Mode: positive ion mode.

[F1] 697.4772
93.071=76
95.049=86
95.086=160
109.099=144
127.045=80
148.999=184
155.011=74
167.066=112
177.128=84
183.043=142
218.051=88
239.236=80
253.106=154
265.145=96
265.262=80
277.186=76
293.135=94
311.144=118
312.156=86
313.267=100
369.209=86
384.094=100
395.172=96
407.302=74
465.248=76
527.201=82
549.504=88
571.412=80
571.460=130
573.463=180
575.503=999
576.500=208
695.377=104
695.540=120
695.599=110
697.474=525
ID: By mass alone: 95.086 C7H11+, 95.049 C6H7O+. RT = 13.5 min

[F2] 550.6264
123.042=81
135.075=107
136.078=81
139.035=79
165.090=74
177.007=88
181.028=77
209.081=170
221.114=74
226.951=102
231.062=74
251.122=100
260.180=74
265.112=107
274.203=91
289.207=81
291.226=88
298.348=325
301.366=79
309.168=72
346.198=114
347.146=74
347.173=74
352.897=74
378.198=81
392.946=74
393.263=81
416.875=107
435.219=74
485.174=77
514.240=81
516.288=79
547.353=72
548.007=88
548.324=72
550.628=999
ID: Ion formula probably C38H80N+. This scan alone may not settle the call. RT = 14.5 min

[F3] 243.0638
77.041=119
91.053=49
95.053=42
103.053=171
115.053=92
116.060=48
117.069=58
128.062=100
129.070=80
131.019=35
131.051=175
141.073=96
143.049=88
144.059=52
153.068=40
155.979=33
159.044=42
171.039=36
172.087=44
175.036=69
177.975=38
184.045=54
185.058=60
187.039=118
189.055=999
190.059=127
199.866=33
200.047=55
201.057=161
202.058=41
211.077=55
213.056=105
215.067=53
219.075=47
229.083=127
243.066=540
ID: By mass alone: 129.070 C10H9+, 117.069 C9H9+. RT = 15.0 min

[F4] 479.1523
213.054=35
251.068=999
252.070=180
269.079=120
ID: No confident match or formula. RT = 15.0 min

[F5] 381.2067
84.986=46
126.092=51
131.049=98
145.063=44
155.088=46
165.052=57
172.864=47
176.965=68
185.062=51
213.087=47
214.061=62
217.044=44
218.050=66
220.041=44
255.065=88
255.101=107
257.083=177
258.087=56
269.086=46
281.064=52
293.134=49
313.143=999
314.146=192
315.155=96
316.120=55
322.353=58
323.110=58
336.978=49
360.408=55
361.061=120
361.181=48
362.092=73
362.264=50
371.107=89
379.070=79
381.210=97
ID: Tentative formulas, best first: C24H29O4+ (score 0.11, explains 30%). RT = 15.0 min

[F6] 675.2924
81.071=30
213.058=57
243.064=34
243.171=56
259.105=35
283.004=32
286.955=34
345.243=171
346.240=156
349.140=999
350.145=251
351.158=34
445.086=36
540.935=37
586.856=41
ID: Ion formula probably C40H44NaO8+. RT = 15.0 min.
Fragment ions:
243.171 C15H24NaO+
345.243 C22H33O3+
349.140 C20H22NaO4+

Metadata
Organism: Citrus sinensis
Acquired on: maXis 4G
Preparation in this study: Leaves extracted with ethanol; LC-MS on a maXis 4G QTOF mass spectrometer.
Material: leaf
Method: maXis 4G LC-MS
Extract: ethanol
Data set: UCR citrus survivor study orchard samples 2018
